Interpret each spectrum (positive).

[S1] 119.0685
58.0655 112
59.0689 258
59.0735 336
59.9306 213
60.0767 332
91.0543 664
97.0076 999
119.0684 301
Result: Composition C8H8N+; not identified further. What was isolated is the M+1 isotope of that ion. Eluted at 65 s.

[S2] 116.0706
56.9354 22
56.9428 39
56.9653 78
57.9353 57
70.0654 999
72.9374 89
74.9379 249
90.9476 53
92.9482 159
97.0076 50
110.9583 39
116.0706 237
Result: Likely Proline, O=C(O)C1CCCN1 (C5H9NO2, [M+H]+). Likely class: Carboxylic acids and derivatives. Confidence 0.80. Eluted at 65 s.
Ranked candidates for C5H9NO2 [M+H]+: Proline, O=C(O)C1CCCN1, p=80%; something else, p=20%
Assigned peaks: 116.0706 = C5H10NO2+ (precursor); 70.0654 = C4H8N+ pyrrolinium (proline/pyrrolidine immonium)

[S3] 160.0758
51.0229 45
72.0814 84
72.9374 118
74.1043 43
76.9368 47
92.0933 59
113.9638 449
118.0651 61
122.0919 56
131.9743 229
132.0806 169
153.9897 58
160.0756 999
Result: Composition C10H10NO+; not identified further. This scan alone may not settle the call. Eluted at 67 s.

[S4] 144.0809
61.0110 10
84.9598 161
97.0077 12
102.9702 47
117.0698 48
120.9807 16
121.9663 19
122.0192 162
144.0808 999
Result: Composition C10H10N+; not identified further. This scan alone may not settle the call. Eluted at 71 s.

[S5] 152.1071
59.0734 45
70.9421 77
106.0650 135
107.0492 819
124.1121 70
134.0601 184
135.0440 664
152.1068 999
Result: Ion formula probably C9H14NO+. Confidence 0.73. Eluted at 73 s.
Assigned peaks: 152.1068 = C9H14NO+ (precursor); 124.1121 = C8H14N+ loss of CO; 107.0492 = C7H7O+ loss of C2H7N; 106.0650 = C7H8N+ loss of C2H6O

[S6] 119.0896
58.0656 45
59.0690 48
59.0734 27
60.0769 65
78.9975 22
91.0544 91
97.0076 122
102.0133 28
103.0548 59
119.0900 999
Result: Precursor loses C2H4O2 to 59.0690. Eluted at 79 s.

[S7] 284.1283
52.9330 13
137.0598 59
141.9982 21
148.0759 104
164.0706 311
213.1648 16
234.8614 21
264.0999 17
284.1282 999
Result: C17H18NO3+; most likely C17H17NO3 as [M+H]+. No structure assigned. Confidence 0.83. Eluted at 80 s.
Assigned peaks: 284.1282 = C17H18NO3+ (precursor); 164.0706 = C9H10NO2+ loss of C8H8O; 148.0759 = C9H10NO+ loss of C8H8O2; 137.0598 = C8H9O2+ loss of C9H9NO

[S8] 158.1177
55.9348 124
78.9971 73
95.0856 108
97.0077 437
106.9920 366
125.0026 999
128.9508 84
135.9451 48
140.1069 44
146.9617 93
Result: Composition C8H16NO2+; not identified further. This scan alone may not settle the call. Much of the strong signal is not assigned to this ion. Eluted at 85 s.

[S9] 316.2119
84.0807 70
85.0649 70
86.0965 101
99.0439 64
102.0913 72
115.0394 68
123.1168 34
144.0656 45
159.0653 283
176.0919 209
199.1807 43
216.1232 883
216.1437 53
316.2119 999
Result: [M+H]+ of C16H29NO5; best candidate, uncertain: COC(=O)CCC(=O)OCCN1C(C)(C)CC(O)CC1(C)C. Confidence 0.65. Eluted at 86 s.
Ranked candidates for C16H29NO5 [M+H]+: COC(=O)CCC(=O)OCCN1C(C)(C)CC(O)CC1(C)C, p=65%; C=C(CC(=O)OC)OOCCN1C(C)(C)CC(O)CC1(C)C, p=6%; COC(=O)CCC(=O)OCCN1C(C)(C)CCC(O)C1(C)C, p=3%; something else, p=26%
Assigned peaks: 316.2119 = C16H30NO5+ (precursor); 216.1232 = C10H18NO4+ loss of C6H12O; 176.0919 = C7H14NO4+ loss of C9H16O; 159.0653 = C7H11O4+ loss of C9H19NO; 144.0656 = C6H10NO3+ loss of C10H20O2; 115.0394 = C5H7O3+; 102.0913 = C5H12NO+; 99.0439 = C5H7O2+; 86.0965 = C5H12N+; 85.0649 = C5H9O+; 84.0807 = C5H10N+

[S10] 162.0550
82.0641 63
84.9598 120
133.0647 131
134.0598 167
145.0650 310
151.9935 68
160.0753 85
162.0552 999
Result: C9H8NO2+; most likely C9H7NO2 as [M+H]+. No structure assigned. Eluted at 88 s.

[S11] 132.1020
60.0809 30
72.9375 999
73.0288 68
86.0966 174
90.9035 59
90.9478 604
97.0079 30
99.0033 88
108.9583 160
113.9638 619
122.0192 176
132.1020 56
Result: Composition C6H14NO2+; not identified further. Much of the strong signal is not assigned to this ion. Eluted at 90 s.

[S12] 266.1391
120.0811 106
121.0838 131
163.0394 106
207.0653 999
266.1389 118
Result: Tentatively Caffeoylcholine, C[N+](C)(C)CCOC(=O)C=Cc1ccc(O)c(O)c1 or a related isomer (C14H20NO4, [M]+). Confidence 0.61. Eluted at 91 s.
Ranked candidates for C14H20NO4 [M]+: Caffeoylcholine, C[N+](C)(C)CCOC(=O)C=Cc1ccc(O)c(O)c1, p=39%; something else, p=61%
Assigned peaks: 266.1389 = C14H20NO4+ (precursor); 207.0653 = C11H11O4+ loss of C3H9N; 163.0394 = C9H7O3+ loss of C5H13NO; 120.0811 = C8H10N+ loss of C6H10O4

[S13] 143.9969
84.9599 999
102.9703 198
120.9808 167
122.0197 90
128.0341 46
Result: Reads as inorganic or metal-containing ion. Confidence 0.80. Eluted at 93 s.

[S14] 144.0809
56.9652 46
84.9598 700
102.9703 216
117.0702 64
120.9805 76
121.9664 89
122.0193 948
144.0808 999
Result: Composition C10H10N+; not identified further. This scan alone may not settle the call. Much of the strong signal is not assigned to this ion. Eluted at 93 s.

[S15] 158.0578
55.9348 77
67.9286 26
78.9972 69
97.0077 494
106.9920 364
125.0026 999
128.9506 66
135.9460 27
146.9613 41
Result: Composition C8H9NNaO+; not identified further. This ion alone may not settle the call. Much of the strong signal is not assigned to this ion. Eluted at 95 s.

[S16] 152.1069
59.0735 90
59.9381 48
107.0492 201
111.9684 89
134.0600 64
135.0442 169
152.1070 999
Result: Ion formula probably C9H14NO+. Eluted at 95 s.

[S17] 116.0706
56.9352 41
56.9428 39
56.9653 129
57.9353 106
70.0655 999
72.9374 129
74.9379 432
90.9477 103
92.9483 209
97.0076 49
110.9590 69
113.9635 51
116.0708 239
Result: Likely Proline, O=C(O)C1CCCN1 (C5H9NO2, [M+H]+). Eluted at 103 s.

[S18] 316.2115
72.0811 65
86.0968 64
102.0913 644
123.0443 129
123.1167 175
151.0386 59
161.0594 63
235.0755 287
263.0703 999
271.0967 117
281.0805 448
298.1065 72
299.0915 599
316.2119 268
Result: Composition C16H30NO5+; not identified further. This scan alone may not settle the call. Much of the strong signal is not assigned to this ion. Eluted at 113 s.

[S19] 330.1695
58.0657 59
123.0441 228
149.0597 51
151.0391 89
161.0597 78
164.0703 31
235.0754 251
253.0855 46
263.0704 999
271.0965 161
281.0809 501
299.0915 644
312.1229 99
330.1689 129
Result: Precursor loses C3H9N to 271.0965. Fragments with one fitting formula: 123.0441 C7H7O2+. Eluted at 117 s.

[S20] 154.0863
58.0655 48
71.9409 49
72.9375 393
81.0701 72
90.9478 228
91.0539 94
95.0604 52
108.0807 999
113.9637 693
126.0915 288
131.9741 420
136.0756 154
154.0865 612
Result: Composition C8H12NO2+; not identified further. This scan alone may not settle the call. Eluted at 119 s.

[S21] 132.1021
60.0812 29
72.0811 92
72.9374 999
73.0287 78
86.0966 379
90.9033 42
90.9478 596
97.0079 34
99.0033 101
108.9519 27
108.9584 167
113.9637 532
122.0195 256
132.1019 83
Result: Composition C6H14NO2+; not identified further. Possibly formed in the source. Much of the strong signal is not assigned to this ion. Eluted at 119 s.

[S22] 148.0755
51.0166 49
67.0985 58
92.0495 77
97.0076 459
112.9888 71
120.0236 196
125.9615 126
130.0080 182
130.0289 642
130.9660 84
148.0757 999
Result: C9H10NO+; most likely C9H9NO as [M+H]+. No structure assigned. Eluted at 120 s.

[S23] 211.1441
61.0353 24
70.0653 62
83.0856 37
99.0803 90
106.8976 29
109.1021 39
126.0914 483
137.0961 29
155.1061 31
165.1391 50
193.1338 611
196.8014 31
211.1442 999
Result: C11H19N2O2+; most likely C11H18N2O2 as [M+H]+. No structure assigned. This scan alone may not settle the call. Confidence 0.85. Eluted at 121 s.
Ranked candidates for C11H18N2O2 [M+H]+: 1-[2-(2-oxopyrrolidin-1-yl)propyl]pyrrolidin-2-one, CC(CN1CCCC1=O)N1CCCC1=O, p=33%; something else, p=67%
Assigned peaks: 211.1442 = C11H19N2O2+ (precursor); 193.1338 = C11H17N2O+ loss of H2O; 165.1391 = C10H17N2+ loss of CH2O2; 155.1061 = C9H15O2+ loss of C2H4N2; 137.0961 = C9H13O+ loss of C2H6N2O; 126.0914 = C7H12NO+ loss of C4H7NO; 109.1021 = C8H13+ loss of C3H6N2O2; 99.0803 = C6H11O+ loss of C5H8N2O; 83.0856 = C6H11+ loss of C5H8N2O2; 70.0653 = C4H8N+ loss of C7H11NO2

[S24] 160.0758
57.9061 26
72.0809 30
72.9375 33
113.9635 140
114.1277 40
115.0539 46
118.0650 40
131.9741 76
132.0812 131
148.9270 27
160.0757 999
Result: C10H10NO+; most likely C10H9NO as [M+H]+. No structure assigned. Eluted at 121 s.

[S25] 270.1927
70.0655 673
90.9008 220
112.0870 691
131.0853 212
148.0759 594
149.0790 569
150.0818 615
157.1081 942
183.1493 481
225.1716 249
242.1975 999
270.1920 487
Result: Ion formula probably C12H24N5O2+. Likely class: Carboxylic acids and derivatives. Confidence 0.83. Eluted at 122 s.
Assigned peaks: 270.1920 = C12H24N5O2+ (precursor); 242.1975 = C11H24N5O+ loss of CO; 225.1716 = C11H21N4O+ loss of CH3NO; 183.1493 = C10H19N2O+ loss of C2H5N3O; 157.1081 = C6H13N4O+ loss of C6H11NO; 148.0759 = C9H10NO+ loss of C3H14N4O; 112.0870 = C5H10N3+ loss of C7H14N2O2; 70.0655 = C4H8N+

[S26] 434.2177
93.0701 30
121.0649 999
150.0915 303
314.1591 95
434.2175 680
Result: Tentative formulas, best first: C23H32NO7+ (score 0.89, explains 89%). If C23H32NO7+: fragments: 314.1591 C15H24NO6+, 150.0915 C9H12NO+, 121.0649 C8H9O+. Eluted at 124 s.

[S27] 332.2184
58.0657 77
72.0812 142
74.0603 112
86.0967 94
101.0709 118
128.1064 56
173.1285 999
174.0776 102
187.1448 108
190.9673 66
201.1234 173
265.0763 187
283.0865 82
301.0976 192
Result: C15H30N3O5+; most likely C15H29N3O5 as [M+H]+. No structure assigned. Confidence 0.95. Eluted at 125 s.
Ranked candidates for C15H29N3O5 [M+H]+: Thr-Val-Leu, CC(C)CC(NC(=O)C(NC(=O)C(N)C(C)O)C(C)C)C(=O)O, p=21%; Thr-Val-Ile, CCC(C)C(NC(=O)C(NC(=O)C(N)C(C)O)C(C)C)C(=O)O, p=9%; something else, p=70%
Assigned peaks: 201.1234 = C9H17N2O3+ loss of C6H13NO2; 187.1448 = C9H19N2O2+ loss of C6H11NO3; 173.1285 = C8H17N2O2+ loss of C7H13NO3; 128.1064 = C7H14NO+; 101.0709 = C4H9N2O+; 86.0967 = C5H12N+; 74.0603 = C3H8NO+; 72.0812 = C4H10N+; 58.0657 = C3H8N+

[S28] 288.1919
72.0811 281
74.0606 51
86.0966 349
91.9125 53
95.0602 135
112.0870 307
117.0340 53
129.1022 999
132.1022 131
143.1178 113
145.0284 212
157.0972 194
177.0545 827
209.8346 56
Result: C13H26N3O4+; most likely C13H25N3O4 as [M+H]+. No structure assigned. This scan alone may not settle the call. Confidence 0.89. Eluted at 127 s.
Ranked candidates for C13H25N3O4 [M+H]+: Val-Gly-Ile, CCC(C)C(NC(=O)CNC(=O)C(N)C(C)C)C(=O)O, p=11%; Val-Gly-Leu, CC(C)CC(NC(=O)CNC(=O)C(N)C(C)C)C(=O)O, p=9%; Gly-Val-Leu, CC(C)CC(NC(=O)C(NC(=O)CN)C(C)C)C(=O)O, p=3%; something else, p=77%
Assigned peaks: 157.0972 = C7H13N2O2+ loss of C6H13NO2; 145.0284 = C9H5O2+ loss of C4H21N3O2; 143.1178 = C7H15N2O+ loss of C6H11NO3; 132.1022 = C6H14NO2+ loss of C7H12N2O2; 129.1022 = C6H13N2O+ loss of C7H13NO3; 117.0340 = C8H5O+ loss of C5H21N3O3; 112.0870 = C5H10N3+ loss of C8H16O4; 95.0602 = C5H7N2+ loss of C8H19NO4; 86.0966 = C5H12N+; 74.0606 = C3H8NO+; 72.0811 = C4H10N+

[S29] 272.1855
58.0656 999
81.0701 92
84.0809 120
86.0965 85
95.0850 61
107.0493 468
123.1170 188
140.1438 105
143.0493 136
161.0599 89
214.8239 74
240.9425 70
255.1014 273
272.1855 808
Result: C14H26NO4+; most likely C14H25NO4 as [M+H]+. No structure assigned. Likely class: Fatty Acyls. Confidence 0.89. Eluted at 133 s.
Ranked candidates for C14H25NO4 [M+H]+: COC(=O)CCC(=O)OC1CC(C)(C)NC(C)(C)C1, p=25%; CC1(C)CC(OC(=O)CCCC(=O)O)CC(C)(C)N1, p=23%; CC(CC(=O)OC1CC(C)(C)NC(C)(C)C1)C(=O)O, p=4%; something else, p=48%
Assigned peaks: 272.1855 = C14H26NO4+ (precursor); 143.0493 = C10H7O+ loss of C4H19NO3; 140.1438 = C9H18N+ loss of C5H8O4; 123.1170 = C9H15+ loss of C5H11NO4; 107.0493 = C7H7O+ loss of C7H19NO3; 95.0850 = C7H11+ loss of C7H15NO4; 86.0965 = C5H12N+ loss of C9H14O4; 84.0809 = C5H10N+ loss of C9H16O4; 81.0701 = C6H9+ loss of C8H17NO4; 58.0656 = C3H8N+

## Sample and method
Source given for the study: environmental samples
Acquired on: Q Exactive
This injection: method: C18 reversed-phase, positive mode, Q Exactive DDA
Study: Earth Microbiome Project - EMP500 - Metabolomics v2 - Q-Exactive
